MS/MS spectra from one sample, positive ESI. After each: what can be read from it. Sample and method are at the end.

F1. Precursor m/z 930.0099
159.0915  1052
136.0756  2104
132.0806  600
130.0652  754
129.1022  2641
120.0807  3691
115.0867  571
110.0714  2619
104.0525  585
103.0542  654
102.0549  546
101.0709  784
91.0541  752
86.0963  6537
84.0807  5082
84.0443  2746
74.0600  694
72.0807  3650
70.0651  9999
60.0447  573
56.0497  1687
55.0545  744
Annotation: By mass alone: 159.0915 C10H11N2+, 136.0756 C8H10NO+, 132.0806 C9H10N+, 130.0652 C9H8N+, 129.1022 C6H13N2O+, 120.0807 C8H10N+, 115.0867 C5H11N2O+, 110.0714 C5H8N3+, 103.0542 C8H7+, 102.0549 C4H8NO2+, 101.0709 C4H9N2O+, 91.0541 C7H7+, 86.0963 C5H12N+, 84.0807 C5H10N+, 84.0443 C4H6NO+, 74.0600 C3H8NO+, 72.0807 C4H10N+, 70.0651 C4H8N+, 60.0447 C2H6NO+, 56.0497 C3H6N+, 55.0545 C4H7+. Often a marker: 136.0756 (tyrosine immonium), 120.0807 (phenylalanine immonium), 110.0714 (histidine immonium); isomers are possible. Elutes at 304 s.

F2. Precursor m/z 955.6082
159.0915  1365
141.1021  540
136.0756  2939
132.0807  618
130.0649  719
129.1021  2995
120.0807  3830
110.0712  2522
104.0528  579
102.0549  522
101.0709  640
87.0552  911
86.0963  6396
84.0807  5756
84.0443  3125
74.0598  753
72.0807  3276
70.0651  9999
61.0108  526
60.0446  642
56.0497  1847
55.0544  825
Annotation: By mass alone: 159.0915 C10H11N2+, 141.1021 C7H13N2O+, 136.0756 C8H10NO+, 132.0807 C9H10N+, 130.0649 C9H8N+, 129.1021 C6H13N2O+, 120.0807 C8H10N+, 110.0712 C5H8N3+, 102.0549 C4H8NO2+, 101.0709 C4H9N2O+, 87.0552 C3H7N2O+, 86.0963 C5H12N+, 84.0807 C5H10N+, 84.0443 C4H6NO+, 74.0598 C3H8NO+, 72.0807 C4H10N+, 70.0651 C4H8N+, 60.0446 C2H6NO+, 56.0497 C3H6N+, 55.0544 C4H7+. Often a marker: 136.0756 (tyrosine immonium), 120.0807 (phenylalanine immonium), 110.0712 (histidine immonium); isomers are possible. Elutes at 302 s.

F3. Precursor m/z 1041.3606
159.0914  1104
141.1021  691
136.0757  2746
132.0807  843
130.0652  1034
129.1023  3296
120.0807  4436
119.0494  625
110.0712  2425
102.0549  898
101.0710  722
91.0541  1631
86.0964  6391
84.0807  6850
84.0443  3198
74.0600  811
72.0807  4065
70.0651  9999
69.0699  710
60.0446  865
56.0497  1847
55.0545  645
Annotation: By mass alone: 159.0914 C10H11N2+, 141.1021 C7H13N2O+, 136.0757 C8H10NO+, 132.0807 C9H10N+, 130.0652 C9H8N+, 129.1023 C6H13N2O+, 120.0807 C8H10N+, 110.0712 C5H8N3+, 102.0549 C4H8NO2+, 101.0710 C4H9N2O+, 91.0541 C7H7+, 86.0964 C5H12N+, 84.0807 C5H10N+, 84.0443 C4H6NO+, 74.0600 C3H8NO+, 72.0807 C4H10N+, 70.0651 C4H8N+, 69.0699 C5H9+, 60.0446 C2H6NO+, 56.0497 C3H6N+, 55.0545 C4H7+. Often a marker: 136.0757 (tyrosine immonium), 120.0807 (phenylalanine immonium), 110.0712 (histidine immonium); isomers are possible. Elutes at 303 s.

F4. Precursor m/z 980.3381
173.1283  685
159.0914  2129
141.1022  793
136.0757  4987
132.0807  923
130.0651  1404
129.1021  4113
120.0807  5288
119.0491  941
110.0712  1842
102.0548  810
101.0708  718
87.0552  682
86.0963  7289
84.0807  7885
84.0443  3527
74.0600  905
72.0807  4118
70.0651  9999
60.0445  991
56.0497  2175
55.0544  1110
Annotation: By mass alone: 173.1283 C8H17N2O2+, 159.0914 C10H11N2+, 141.1022 C7H13N2O+, 136.0757 C8H10NO+, 132.0807 C9H10N+, 130.0651 C9H8N+, 129.1021 C6H13N2O+, 120.0807 C8H10N+, 110.0712 C5H8N3+, 102.0548 C4H8NO2+, 101.0708 C4H9N2O+, 87.0552 C3H7N2O+, 86.0963 C5H12N+, 84.0807 C5H10N+, 84.0443 C4H6NO+, 74.0600 C3H8NO+, 72.0807 C4H10N+, 70.0651 C4H8N+, 60.0445 C2H6NO+, 56.0497 C3H6N+, 55.0544 C4H7+. Often a marker: 159.0914 (tryptophan immonium), 136.0757 (tyrosine immonium), 120.0807 (phenylalanine immonium); isomers are possible. Elutes at 300 s.

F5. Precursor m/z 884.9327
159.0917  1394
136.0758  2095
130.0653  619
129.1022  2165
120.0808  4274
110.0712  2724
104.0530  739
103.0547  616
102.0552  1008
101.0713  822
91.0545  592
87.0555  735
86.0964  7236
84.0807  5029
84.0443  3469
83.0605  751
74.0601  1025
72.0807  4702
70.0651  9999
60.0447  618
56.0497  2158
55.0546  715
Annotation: By mass alone: 159.0917 C10H11N2+, 136.0758 C8H10NO+, 130.0653 C9H8N+, 129.1022 C6H13N2O+, 120.0808 C8H10N+, 110.0712 C5H8N3+, 103.0547 C8H7+, 102.0552 C4H8NO2+, 101.0713 C4H9N2O+, 91.0545 C7H7+, 87.0555 C3H7N2O+, 86.0964 C5H12N+, 84.0807 C5H10N+, 84.0443 C4H6NO+, 83.0605 C4H7N2+, 74.0601 C3H8NO+, 72.0807 C4H10N+, 70.0651 C4H8N+, 60.0447 C2H6NO+, 56.0497 C3H6N+, 55.0546 C4H7+. Often a marker: 136.0758 (tyrosine immonium), 120.0808 (phenylalanine immonium), 110.0712 (histidine immonium); isomers are possible. Elutes at 303 s.

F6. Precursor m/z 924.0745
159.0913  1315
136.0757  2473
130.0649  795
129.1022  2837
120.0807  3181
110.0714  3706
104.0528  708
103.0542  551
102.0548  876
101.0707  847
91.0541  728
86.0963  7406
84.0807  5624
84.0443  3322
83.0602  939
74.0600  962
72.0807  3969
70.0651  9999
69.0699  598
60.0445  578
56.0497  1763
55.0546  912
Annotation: By mass alone: 159.0913 C10H11N2+, 136.0757 C8H10NO+, 130.0649 C9H8N+, 129.1022 C6H13N2O+, 120.0807 C8H10N+, 110.0714 C5H8N3+, 103.0542 C8H7+, 102.0548 C4H8NO2+, 101.0707 C4H9N2O+, 91.0541 C7H7+, 86.0963 C5H12N+, 84.0807 C5H10N+, 84.0443 C4H6NO+, 83.0602 C4H7N2+, 74.0600 C3H8NO+, 72.0807 C4H10N+, 70.0651 C4H8N+, 69.0699 C5H9+, 60.0445 C2H6NO+, 56.0497 C3H6N+, 55.0546 C4H7+. Often a marker: 136.0757 (tyrosine immonium), 120.0807 (phenylalanine immonium), 110.0714 (histidine immonium); isomers are possible. Elutes at 303 s.

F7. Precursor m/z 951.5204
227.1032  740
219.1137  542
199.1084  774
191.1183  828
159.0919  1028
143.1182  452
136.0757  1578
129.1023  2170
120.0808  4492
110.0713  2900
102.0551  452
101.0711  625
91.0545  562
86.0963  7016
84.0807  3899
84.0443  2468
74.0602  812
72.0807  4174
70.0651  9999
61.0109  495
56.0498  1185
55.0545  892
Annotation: By mass alone: 159.0919 C10H11N2+, 136.0757 C8H10NO+, 129.1023 C6H13N2O+, 120.0808 C8H10N+, 110.0713 C5H8N3+, 101.0711 C4H9N2O+, 91.0545 C7H7+, 86.0963 C5H12N+, 84.0807 C5H10N+, 84.0443 C4H6NO+, 74.0602 C3H8NO+, 72.0807 C4H10N+, 70.0651 C4H8N+, 56.0498 C3H6N+, 55.0545 C4H7+. Often a marker: 136.0757 (tyrosine immonium), 120.0808 (phenylalanine immonium), 110.0713 (histidine immonium); isomers are possible. Elutes at 304 s.

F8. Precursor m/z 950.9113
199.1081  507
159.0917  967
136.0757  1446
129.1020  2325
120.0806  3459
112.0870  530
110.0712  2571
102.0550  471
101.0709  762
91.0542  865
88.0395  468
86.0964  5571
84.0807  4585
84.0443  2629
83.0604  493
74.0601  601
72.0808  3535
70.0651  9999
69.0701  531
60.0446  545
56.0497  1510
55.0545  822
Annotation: By mass alone: 159.0917 C10H11N2+, 136.0757 C8H10NO+, 129.1020 C6H13N2O+, 120.0806 C8H10N+, 112.0870 C5H10N3+, 110.0712 C5H8N3+, 101.0709 C4H9N2O+, 91.0542 C7H7+, 86.0964 C5H12N+, 84.0807 C5H10N+, 84.0443 C4H6NO+, 74.0601 C3H8NO+, 72.0808 C4H10N+, 70.0651 C4H8N+, 69.0701 C5H9+, 60.0446 C2H6NO+, 56.0497 C3H6N+, 55.0545 C4H7+. Often a marker: 120.0806 (phenylalanine immonium), 110.0712 (histidine immonium), 86.0964 (leucine or isoleucine immonium); isomers are possible. Elutes at 304 s.

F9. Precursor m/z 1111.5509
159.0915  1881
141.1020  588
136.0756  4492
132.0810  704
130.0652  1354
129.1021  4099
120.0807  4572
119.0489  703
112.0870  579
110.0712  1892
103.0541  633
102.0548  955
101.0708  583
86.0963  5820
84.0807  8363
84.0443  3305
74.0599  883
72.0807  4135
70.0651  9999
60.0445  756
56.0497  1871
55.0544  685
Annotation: By mass alone: 159.0915 C10H11N2+, 141.1020 C7H13N2O+, 136.0756 C8H10NO+, 132.0810 C9H10N+, 130.0652 C9H8N+, 129.1021 C6H13N2O+, 120.0807 C8H10N+, 112.0870 C5H10N3+, 110.0712 C5H8N3+, 103.0541 C8H7+, 102.0548 C4H8NO2+, 101.0708 C4H9N2O+, 86.0963 C5H12N+, 84.0807 C5H10N+, 84.0443 C4H6NO+, 74.0599 C3H8NO+, 72.0807 C4H10N+, 70.0651 C4H8N+, 60.0445 C2H6NO+, 56.0497 C3H6N+, 55.0544 C4H7+. Often a marker: 159.0915 (tryptophan immonium), 136.0756 (tyrosine immonium), 120.0807 (phenylalanine immonium); isomers are possible. Elutes at 302 s.

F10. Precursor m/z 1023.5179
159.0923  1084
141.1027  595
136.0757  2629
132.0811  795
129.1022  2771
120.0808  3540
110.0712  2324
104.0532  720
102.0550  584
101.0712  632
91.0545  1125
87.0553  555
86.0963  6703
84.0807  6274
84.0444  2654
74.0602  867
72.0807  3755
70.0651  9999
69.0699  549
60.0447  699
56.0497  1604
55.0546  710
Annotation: By mass alone: 141.1027 C7H13N2O+, 136.0757 C8H10NO+, 132.0811 C9H10N+, 129.1022 C6H13N2O+, 120.0808 C8H10N+, 110.0712 C5H8N3+, 102.0550 C4H8NO2+, 101.0712 C4H9N2O+, 91.0545 C7H7+, 87.0553 C3H7N2O+, 86.0963 C5H12N+, 84.0807 C5H10N+, 84.0444 C4H6NO+, 74.0602 C3H8NO+, 72.0807 C4H10N+, 70.0651 C4H8N+, 69.0699 C5H9+, 60.0447 C2H6NO+, 56.0497 C3H6N+, 55.0546 C4H7+. Often a marker: 136.0757 (tyrosine immonium), 120.0808 (phenylalanine immonium), 110.0712 (histidine immonium); isomers are possible. Elutes at 300 s.

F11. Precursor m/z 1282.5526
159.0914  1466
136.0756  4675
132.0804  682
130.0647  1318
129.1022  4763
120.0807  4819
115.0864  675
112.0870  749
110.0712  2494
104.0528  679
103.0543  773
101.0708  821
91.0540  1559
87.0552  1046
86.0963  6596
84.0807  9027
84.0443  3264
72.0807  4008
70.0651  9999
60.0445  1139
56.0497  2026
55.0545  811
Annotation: By mass alone: 159.0914 C10H11N2+, 136.0756 C8H10NO+, 132.0804 C9H10N+, 130.0647 C9H8N+, 129.1022 C6H13N2O+, 120.0807 C8H10N+, 115.0864 C5H11N2O+, 112.0870 C5H10N3+, 110.0712 C5H8N3+, 103.0543 C8H7+, 101.0708 C4H9N2O+, 91.0540 C7H7+, 87.0552 C3H7N2O+, 86.0963 C5H12N+, 84.0807 C5H10N+, 84.0443 C4H6NO+, 72.0807 C4H10N+, 70.0651 C4H8N+, 60.0445 C2H6NO+, 56.0497 C3H6N+, 55.0545 C4H7+. Often a marker: 136.0756 (tyrosine immonium), 120.0807 (phenylalanine immonium), 110.0712 (histidine immonium); isomers are possible. Elutes at 301 s.

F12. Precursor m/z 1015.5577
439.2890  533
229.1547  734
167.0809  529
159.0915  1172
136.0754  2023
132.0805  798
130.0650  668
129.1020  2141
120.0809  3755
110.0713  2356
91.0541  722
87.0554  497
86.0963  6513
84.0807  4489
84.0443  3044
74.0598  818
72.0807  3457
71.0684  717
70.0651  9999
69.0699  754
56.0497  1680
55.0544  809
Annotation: By mass alone: 159.0915 C10H11N2+, 136.0754 C8H10NO+, 132.0805 C9H10N+, 130.0650 C9H8N+, 129.1020 C6H13N2O+, 120.0809 C8H10N+, 110.0713 C5H8N3+, 91.0541 C7H7+, 86.0963 C5H12N+, 84.0807 C5H10N+, 84.0443 C4H6NO+, 74.0598 C3H8NO+, 72.0807 C4H10N+, 70.0651 C4H8N+, 69.0699 C5H9+, 56.0497 C3H6N+, 55.0544 C4H7+. Often a marker: 136.0754 (tyrosine immonium), 120.0809 (phenylalanine immonium), 110.0713 (histidine immonium); isomers are possible. Elutes at 305 s.

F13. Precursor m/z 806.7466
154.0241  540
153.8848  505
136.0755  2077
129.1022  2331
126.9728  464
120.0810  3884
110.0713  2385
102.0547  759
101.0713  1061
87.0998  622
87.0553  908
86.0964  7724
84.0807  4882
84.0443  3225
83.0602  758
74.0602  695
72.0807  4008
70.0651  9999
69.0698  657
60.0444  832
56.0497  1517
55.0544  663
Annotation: By mass alone: 136.0755 C8H10NO+, 129.1022 C6H13N2O+, 120.0810 C8H10N+, 110.0713 C5H8N3+, 102.0547 C4H8NO2+, 101.0713 C4H9N2O+, 87.0553 C3H7N2O+, 86.0964 C5H12N+, 84.0807 C5H10N+, 84.0443 C4H6NO+, 83.0602 C4H7N2+, 74.0602 C3H8NO+, 72.0807 C4H10N+, 70.0651 C4H8N+, 69.0698 C5H9+, 60.0444 C2H6NO+, 56.0497 C3H6N+, 55.0544 C4H7+. Often a marker: 136.0755 (tyrosine immonium), 120.0810 (phenylalanine immonium), 110.0713 (histidine immonium); isomers are possible. Elutes at 301 s.

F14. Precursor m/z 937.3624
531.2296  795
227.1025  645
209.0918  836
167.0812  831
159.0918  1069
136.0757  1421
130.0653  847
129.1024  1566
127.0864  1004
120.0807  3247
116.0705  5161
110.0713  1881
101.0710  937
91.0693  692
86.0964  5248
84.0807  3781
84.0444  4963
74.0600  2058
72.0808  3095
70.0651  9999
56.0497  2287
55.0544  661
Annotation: By mass alone: 167.0812 C8H11N2O2+, 159.0918 C10H11N2+, 136.0757 C8H10NO+, 130.0653 C9H8N+, 129.1024 C6H13N2O+, 127.0864 C6H11N2O+, 120.0807 C8H10N+, 116.0705 C5H10NO2+, 110.0713 C5H8N3+, 101.0710 C4H9N2O+, 86.0964 C5H12N+, 84.0807 C5H10N+, 84.0444 C4H6NO+, 74.0600 C3H8NO+, 72.0808 C4H10N+, 70.0651 C4H8N+, 56.0497 C3H6N+, 55.0544 C4H7+. Often a marker: 120.0807 (phenylalanine immonium), 110.0713 (histidine immonium), 86.0964 (leucine or isoleucine immonium); isomers are possible. Elutes at 306 s.

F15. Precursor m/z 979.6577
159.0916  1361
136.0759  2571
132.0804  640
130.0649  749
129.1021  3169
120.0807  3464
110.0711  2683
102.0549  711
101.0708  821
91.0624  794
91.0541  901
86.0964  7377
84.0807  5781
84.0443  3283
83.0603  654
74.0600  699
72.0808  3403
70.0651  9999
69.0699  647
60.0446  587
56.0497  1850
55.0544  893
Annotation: By mass alone: 159.0916 C10H11N2+, 136.0759 C8H10NO+, 132.0804 C9H10N+, 130.0649 C9H8N+, 129.1021 C6H13N2O+, 120.0807 C8H10N+, 110.0711 C5H8N3+, 102.0549 C4H8NO2+, 101.0708 C4H9N2O+, 91.0541 C7H7+, 86.0964 C5H12N+, 84.0807 C5H10N+, 84.0443 C4H6NO+, 83.0603 C4H7N2+, 74.0600 C3H8NO+, 72.0808 C4H10N+, 70.0651 C4H8N+, 69.0699 C5H9+, 60.0446 C2H6NO+, 56.0497 C3H6N+, 55.0544 C4H7+. Often a marker: 136.0759 (tyrosine immonium), 120.0807 (phenylalanine immonium), 110.0711 (histidine immonium); isomers are possible. Elutes at 305 s.

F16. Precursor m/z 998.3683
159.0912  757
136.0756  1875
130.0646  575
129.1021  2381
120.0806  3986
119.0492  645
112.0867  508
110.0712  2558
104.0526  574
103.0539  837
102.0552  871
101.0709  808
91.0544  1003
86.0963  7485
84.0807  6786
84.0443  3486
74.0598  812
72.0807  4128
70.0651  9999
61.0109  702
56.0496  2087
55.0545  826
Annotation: By mass alone: 159.0912 C10H11N2+, 136.0756 C8H10NO+, 130.0646 C9H8N+, 129.1021 C6H13N2O+, 120.0806 C8H10N+, 112.0867 C5H10N3+, 110.0712 C5H8N3+, 103.0539 C8H7+, 102.0552 C4H8NO2+, 101.0709 C4H9N2O+, 91.0544 C7H7+, 86.0963 C5H12N+, 84.0807 C5H10N+, 84.0443 C4H6NO+, 74.0598 C3H8NO+, 72.0807 C4H10N+, 70.0651 C4H8N+, 56.0496 C3H6N+, 55.0545 C4H7+. Often a marker: 136.0756 (tyrosine immonium), 120.0806 (phenylalanine immonium), 110.0712 (histidine immonium); isomers are possible. Elutes at 305 s.

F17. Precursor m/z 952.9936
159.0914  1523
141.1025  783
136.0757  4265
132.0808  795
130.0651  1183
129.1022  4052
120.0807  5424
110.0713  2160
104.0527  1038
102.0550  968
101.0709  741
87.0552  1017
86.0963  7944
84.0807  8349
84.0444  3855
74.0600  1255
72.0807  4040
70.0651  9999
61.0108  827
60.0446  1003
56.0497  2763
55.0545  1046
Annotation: By mass alone: 159.0914 C10H11N2+, 141.1025 C7H13N2O+, 136.0757 C8H10NO+, 132.0808 C9H10N+, 130.0651 C9H8N+, 129.1022 C6H13N2O+, 120.0807 C8H10N+, 110.0713 C5H8N3+, 102.0550 C4H8NO2+, 101.0709 C4H9N2O+, 87.0552 C3H7N2O+, 86.0963 C5H12N+, 84.0807 C5H10N+, 84.0444 C4H6NO+, 74.0600 C3H8NO+, 72.0807 C4H10N+, 70.0651 C4H8N+, 60.0446 C2H6NO+, 56.0497 C3H6N+, 55.0545 C4H7+. Often a marker: 159.0914 (tryptophan immonium), 136.0757 (tyrosine immonium), 120.0807 (phenylalanine immonium); isomers are possible. Elutes at 304 s.

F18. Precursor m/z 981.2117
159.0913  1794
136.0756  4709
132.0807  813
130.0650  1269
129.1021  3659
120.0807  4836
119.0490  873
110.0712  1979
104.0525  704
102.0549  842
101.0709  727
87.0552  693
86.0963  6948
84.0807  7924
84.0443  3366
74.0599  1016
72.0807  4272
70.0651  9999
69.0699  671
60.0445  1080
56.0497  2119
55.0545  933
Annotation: By mass alone: 159.0913 C10H11N2+, 136.0756 C8H10NO+, 132.0807 C9H10N+, 130.0650 C9H8N+, 129.1021 C6H13N2O+, 120.0807 C8H10N+, 110.0712 C5H8N3+, 102.0549 C4H8NO2+, 101.0709 C4H9N2O+, 87.0552 C3H7N2O+, 86.0963 C5H12N+, 84.0807 C5H10N+, 84.0443 C4H6NO+, 74.0599 C3H8NO+, 72.0807 C4H10N+, 70.0651 C4H8N+, 69.0699 C5H9+, 60.0445 C2H6NO+, 56.0497 C3H6N+, 55.0545 C4H7+. Often a marker: 159.0913 (tryptophan immonium), 136.0756 (tyrosine immonium), 120.0807 (phenylalanine immonium); isomers are possible. Elutes at 302 s.

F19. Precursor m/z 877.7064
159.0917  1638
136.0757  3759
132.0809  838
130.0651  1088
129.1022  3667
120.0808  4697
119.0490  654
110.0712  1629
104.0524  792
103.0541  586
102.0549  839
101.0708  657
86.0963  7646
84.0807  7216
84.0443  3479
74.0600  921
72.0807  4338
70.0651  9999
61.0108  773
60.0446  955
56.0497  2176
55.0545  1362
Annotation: By mass alone: 159.0917 C10H11N2+, 136.0757 C8H10NO+, 132.0809 C9H10N+, 130.0651 C9H8N+, 129.1022 C6H13N2O+, 120.0808 C8H10N+, 110.0712 C5H8N3+, 103.0541 C8H7+, 102.0549 C4H8NO2+, 101.0708 C4H9N2O+, 86.0963 C5H12N+, 84.0807 C5H10N+, 84.0443 C4H6NO+, 74.0600 C3H8NO+, 72.0807 C4H10N+, 70.0651 C4H8N+, 60.0446 C2H6NO+, 56.0497 C3H6N+, 55.0545 C4H7+. Often a marker: 159.0917 (tryptophan immonium), 136.0757 (tyrosine immonium), 120.0808 (phenylalanine immonium); isomers are possible. Elutes at 304 s.

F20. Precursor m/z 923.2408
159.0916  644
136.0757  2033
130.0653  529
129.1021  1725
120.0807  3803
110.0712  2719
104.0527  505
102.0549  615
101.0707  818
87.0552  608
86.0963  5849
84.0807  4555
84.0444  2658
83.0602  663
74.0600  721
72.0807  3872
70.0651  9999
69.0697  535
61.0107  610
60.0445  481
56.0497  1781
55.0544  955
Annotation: By mass alone: 159.0916 C10H11N2+, 136.0757 C8H10NO+, 130.0653 C9H8N+, 129.1021 C6H13N2O+, 120.0807 C8H10N+, 110.0712 C5H8N3+, 102.0549 C4H8NO2+, 101.0707 C4H9N2O+, 87.0552 C3H7N2O+, 86.0963 C5H12N+, 84.0807 C5H10N+, 84.0444 C4H6NO+, 83.0602 C4H7N2+, 74.0600 C3H8NO+, 72.0807 C4H10N+, 70.0651 C4H8N+, 69.0697 C5H9+, 56.0497 C3H6N+, 55.0544 C4H7+. Often a marker: 136.0757 (tyrosine immonium), 120.0807 (phenylalanine immonium), 110.0712 (histidine immonium); isomers are possible. Elutes at 301 s.

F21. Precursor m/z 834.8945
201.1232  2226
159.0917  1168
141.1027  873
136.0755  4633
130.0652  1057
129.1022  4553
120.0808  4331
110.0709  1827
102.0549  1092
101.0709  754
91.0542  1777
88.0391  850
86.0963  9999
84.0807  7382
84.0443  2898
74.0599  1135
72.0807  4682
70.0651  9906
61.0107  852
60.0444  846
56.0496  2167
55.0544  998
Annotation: By mass alone: 159.0917 C10H11N2+, 141.1027 C7H13N2O+, 136.0755 C8H10NO+, 130.0652 C9H8N+, 129.1022 C6H13N2O+, 120.0808 C8H10N+, 110.0709 C5H8N3+, 102.0549 C4H8NO2+, 101.0709 C4H9N2O+, 91.0542 C7H7+, 88.0391 C3H6NO2+, 86.0963 C5H12N+, 84.0807 C5H10N+, 84.0443 C4H6NO+, 74.0599 C3H8NO+, 72.0807 C4H10N+, 70.0651 C4H8N+, 60.0444 C2H6NO+, 56.0496 C3H6N+, 55.0544 C4H7+. Often a marker: 136.0755 (tyrosine immonium), 120.0808 (phenylalanine immonium), 110.0709 (histidine immonium); isomers are possible. Elutes at 305 s.

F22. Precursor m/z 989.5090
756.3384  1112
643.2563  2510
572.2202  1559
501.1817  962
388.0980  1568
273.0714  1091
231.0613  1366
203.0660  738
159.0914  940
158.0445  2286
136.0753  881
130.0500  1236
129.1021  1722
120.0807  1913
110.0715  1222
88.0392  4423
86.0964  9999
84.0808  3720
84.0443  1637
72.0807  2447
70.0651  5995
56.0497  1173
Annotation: By mass alone: 159.0914 C10H11N2+, 136.0753 C8H10NO+, 130.0500 C5H8NO3+, 129.1021 C6H13N2O+, 120.0807 C8H10N+, 110.0715 C5H8N3+, 88.0392 C3H6NO2+, 86.0964 C5H12N+, 84.0808 C5H10N+, 84.0443 C4H6NO+, 72.0807 C4H10N+, 70.0651 C4H8N+, 56.0497 C3H6N+. Often a marker: 120.0807 (phenylalanine immonium), 86.0964 (leucine or isoleucine immonium), 84.0808 (lysine or pipecolate immonium); isomers are possible. Elutes at 305 s.

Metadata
Source: Mus musculus
MS platform: Q Exactive
Sample: extract: 70% methanol; material: feces; genotype: Baat knockout
Study: BAAT knockout mouse metabolome
